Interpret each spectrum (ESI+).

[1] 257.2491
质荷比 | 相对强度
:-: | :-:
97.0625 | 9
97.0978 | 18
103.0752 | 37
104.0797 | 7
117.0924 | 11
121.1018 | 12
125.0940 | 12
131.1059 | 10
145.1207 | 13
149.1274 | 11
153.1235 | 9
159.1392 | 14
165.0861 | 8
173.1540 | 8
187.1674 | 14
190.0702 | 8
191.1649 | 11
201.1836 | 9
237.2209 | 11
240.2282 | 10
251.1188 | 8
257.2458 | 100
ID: Ion formula probably C16H33O2+. RT 82 s.

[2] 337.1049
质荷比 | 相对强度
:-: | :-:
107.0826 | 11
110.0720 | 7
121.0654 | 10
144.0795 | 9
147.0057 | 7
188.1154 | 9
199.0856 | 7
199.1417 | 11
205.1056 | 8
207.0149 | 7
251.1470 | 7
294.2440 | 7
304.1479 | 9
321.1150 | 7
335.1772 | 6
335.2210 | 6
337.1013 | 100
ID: Ion formula probably C15H17N2O7+. A better scan would help confirm this. RT 84 s.

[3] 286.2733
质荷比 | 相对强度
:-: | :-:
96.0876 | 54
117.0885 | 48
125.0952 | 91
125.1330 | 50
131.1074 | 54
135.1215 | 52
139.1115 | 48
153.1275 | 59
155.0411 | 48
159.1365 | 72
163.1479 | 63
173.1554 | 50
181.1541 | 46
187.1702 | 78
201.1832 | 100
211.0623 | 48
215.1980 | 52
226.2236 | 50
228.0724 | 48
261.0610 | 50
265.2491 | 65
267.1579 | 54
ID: Ion formula probably C17H36NO2+. RT 87 s.

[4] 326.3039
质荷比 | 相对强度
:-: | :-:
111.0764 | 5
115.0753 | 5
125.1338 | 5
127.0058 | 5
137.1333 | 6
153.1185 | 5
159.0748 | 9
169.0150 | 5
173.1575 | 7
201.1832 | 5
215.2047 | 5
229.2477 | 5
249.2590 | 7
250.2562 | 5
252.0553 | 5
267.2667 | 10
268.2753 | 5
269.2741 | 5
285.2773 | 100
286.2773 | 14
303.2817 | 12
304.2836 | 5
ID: Ion formula probably C20H40NO2+. RT 92 s.
Assigned peaks: 285.2773 C18H37O2+ loss of C2H3N; 267.2667 C18H35O+ loss of C2H5NO; 249.2590 C18H33+ loss of C2H7NO2; 201.1832 C12H25O2+ loss of C8H15N; 137.1333 C10H17+ loss of C10H23NO2; 115.0753 C6H11O2+

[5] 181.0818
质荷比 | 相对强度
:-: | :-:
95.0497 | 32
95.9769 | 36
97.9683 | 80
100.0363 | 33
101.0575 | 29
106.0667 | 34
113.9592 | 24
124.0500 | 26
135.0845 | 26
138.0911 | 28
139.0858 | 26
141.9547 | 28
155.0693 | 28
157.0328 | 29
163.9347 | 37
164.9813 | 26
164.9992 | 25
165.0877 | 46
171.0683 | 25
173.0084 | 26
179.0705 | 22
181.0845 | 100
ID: Ion formula probably C8H14NaO3+. Another ion of the same compound would help confirm this. Some main peaks are unassigned, so the spectrum may be mixed. RT 99 s.

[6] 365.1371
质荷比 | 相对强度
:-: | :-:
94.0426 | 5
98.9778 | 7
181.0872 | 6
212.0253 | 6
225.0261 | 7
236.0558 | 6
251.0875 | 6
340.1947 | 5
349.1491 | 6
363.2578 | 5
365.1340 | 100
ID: Ion formula C20H22NaO5+; adduct and structure open. Another ion of the same compound would help confirm this. RT 102 s.

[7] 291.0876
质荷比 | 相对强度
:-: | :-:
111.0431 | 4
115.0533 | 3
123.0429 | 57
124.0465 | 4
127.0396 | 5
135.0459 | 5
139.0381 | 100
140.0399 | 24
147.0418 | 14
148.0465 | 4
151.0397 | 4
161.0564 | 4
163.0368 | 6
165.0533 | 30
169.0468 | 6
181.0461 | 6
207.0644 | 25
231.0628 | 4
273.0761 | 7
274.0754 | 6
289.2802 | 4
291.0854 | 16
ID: [M+H]+ of C15H14O6, probably epicatechin, Oc1cc(O)c2c(c1)OC(c1ccc(O)c(O)c1)C(O)C2. Likely class: Flavonoids. RT 125 s.
Ranked candidates for C15H14O6 [M+H]+: epicatechin, Oc1cc(O)c2c(c1)OC(c1ccc(O)c(O)c1)C(O)C2, p=0.80; other, p=0.20
Assigned peaks: 291.0854 C15H15O6+ precursor; 273.0761 C15H13O5+ loss of H2O; 207.0644 C11H11O4+ loss of C4H4O2; 169.0468 C8H9O4+ loss of C7H6O2; 165.0533 C9H9O3+ loss of C6H6O3; 163.0368 C9H7O3+ loss of C6H8O3; 151.0397 C8H7O3+ loss of C7H8O3; 147.0418 C9H7O2+ loss of C6H8O4; 139.0381 C7H7O3+ loss of C8H8O3; 127.0396 C6H7O3+ loss of C9H8O3; 123.0429 C7H7O2+ loss of C8H8O4; 111.0431 C6H7O2+ (*c1ccc(O)c(O)c1)

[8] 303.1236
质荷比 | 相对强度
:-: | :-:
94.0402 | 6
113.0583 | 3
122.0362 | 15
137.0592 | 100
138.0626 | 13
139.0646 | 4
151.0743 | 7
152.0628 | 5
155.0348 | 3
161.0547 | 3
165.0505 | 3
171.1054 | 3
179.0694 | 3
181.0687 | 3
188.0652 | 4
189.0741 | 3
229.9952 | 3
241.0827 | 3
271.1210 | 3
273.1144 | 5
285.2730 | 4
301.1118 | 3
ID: Ion C17H19O5+, likely [M+H]+ of C17H18O5; structure open. RT 128 s.
Assigned peaks: 151.0743 C9H11O2+ loss of C8H8O3; 137.0592 C8H9O2+ loss of C9H10O3

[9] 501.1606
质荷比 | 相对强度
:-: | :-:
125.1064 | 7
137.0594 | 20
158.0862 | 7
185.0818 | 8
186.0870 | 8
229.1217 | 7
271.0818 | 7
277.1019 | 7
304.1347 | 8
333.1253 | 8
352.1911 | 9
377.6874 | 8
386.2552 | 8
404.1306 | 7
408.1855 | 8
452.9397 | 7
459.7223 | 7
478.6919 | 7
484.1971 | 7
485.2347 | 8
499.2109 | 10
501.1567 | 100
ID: Ion formula probably C20H30NaO13+. Another ion of the same compound would help confirm this. RT 133 s.

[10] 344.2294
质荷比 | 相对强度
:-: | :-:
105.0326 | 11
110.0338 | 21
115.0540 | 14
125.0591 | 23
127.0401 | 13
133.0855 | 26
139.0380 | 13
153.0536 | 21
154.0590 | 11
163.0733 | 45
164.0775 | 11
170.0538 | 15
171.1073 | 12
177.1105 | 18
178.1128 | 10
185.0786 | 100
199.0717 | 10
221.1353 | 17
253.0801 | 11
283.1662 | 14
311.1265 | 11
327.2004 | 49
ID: [M+NH4]+ of C14H30O8, probably heptaethylene glycol, OCCOCCOCCOCCOCCOCCOCCO. A better scan would help confirm this. RT 137 s.
Ranked candidates for C14H30O8 [M+NH4]+: heptaethylene glycol, OCCOCCOCCOCCOCCOCCOCCO, p=0.80; other, p=0.20
Assigned peaks: 327.2004 C14H31O8+ loss of NH3; 185.0786 C9H13O4+ loss of C5H21NO4; 177.1105 C8H17O4+ (*CCOCCOCCOCCO); 163.0733 C10H11O2+ loss of C4H23NO6; 153.0536 C8H9O3+ loss of C6H25NO5; 139.0380 C7H7O3+; 133.0855 C6H13O3+ (*CCOCCOCCO); 125.0591 C7H9O2+; 115.0540 C9H7+; 105.0326 C7H5O+

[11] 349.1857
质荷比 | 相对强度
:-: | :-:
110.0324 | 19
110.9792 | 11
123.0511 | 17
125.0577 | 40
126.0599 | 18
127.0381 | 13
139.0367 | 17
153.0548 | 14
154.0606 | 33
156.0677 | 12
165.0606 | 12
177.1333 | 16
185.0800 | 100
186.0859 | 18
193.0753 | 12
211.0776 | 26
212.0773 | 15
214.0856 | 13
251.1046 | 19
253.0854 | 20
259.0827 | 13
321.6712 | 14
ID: Ion formula probably C14H30NaO8+. Another ion of the same compound would help confirm this. RT 138 s.

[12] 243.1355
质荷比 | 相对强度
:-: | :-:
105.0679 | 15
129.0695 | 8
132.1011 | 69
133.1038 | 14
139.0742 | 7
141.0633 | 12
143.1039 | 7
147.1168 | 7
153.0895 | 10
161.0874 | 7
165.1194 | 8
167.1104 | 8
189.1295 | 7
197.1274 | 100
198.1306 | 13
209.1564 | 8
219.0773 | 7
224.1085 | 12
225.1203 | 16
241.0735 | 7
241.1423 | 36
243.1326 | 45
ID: Ion C11H19N2O4+, likely [M+H]+ of C11H18N2O4; structure open. Likely class: Carboxylic acids and derivatives. RT 143 s.
Ranked candidates for C11H18N2O4 [M+H]+: Pyroglutamylleucine, CC(C)CC(NC(=O)C1CCC(=O)N1)C(=O)O, p=0.32; PyroglutamylIsoleucine, CCC(C)C(NC(=O)C1CCC(=O)N1)C(=O)O, p=0.20; 2-[(5-oxopyrrolidine-2-carbonyl)amino]hexanoic acid, CCCCC(NC(=O)C1CCC(=O)N1)C(=O)O, p=0.05; other, p=0.43
Assigned peaks: 243.1326 C11H19N2O4+ precursor; 225.1203 C11H17N2O3+ loss of H2O; 197.1274 C10H17N2O2+ loss of CH2O2; 153.0895 C9H13O2+ loss of C2H6N2O2; 141.0633 C6H9N2O2+ loss of C5H10O2; 139.0742 C8H11O2+ loss of C3H8N2O2; 132.1011 C6H14NO2+ loss of C5H5NO2; 129.0695 C10H9+ loss of CH10N2O4; 105.0679 C8H9+ loss of C3H10N2O4

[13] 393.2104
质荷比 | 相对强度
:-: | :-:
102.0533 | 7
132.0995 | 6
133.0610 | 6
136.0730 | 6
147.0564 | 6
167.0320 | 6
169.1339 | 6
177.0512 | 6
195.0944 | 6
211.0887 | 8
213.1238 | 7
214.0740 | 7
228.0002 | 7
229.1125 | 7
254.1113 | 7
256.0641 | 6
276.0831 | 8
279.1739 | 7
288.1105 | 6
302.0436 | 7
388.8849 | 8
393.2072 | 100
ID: Ion formula probably C16H34NaO9+. Another ion of the same compound would help confirm this. RT 148 s.

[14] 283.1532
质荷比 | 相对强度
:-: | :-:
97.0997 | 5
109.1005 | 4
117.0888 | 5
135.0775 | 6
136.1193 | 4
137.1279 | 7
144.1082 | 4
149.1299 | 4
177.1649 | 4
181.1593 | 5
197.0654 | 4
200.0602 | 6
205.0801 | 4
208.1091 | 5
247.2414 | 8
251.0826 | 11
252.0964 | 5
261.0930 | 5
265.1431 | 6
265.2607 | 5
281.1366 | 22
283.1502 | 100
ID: Ion formula probably C15H23O5+. A better scan would help confirm this. RT 149 s.

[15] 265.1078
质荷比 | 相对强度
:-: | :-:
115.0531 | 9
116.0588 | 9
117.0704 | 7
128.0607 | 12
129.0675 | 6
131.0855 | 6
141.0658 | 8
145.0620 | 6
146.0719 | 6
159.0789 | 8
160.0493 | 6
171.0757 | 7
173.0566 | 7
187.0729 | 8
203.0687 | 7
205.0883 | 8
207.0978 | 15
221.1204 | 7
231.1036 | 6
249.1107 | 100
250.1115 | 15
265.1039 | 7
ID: Ion formula probably C14H17O5+. RT 161 s.

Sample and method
Species: Homo sapiens
MS platform: maXis
Run details: material: skin swab
Data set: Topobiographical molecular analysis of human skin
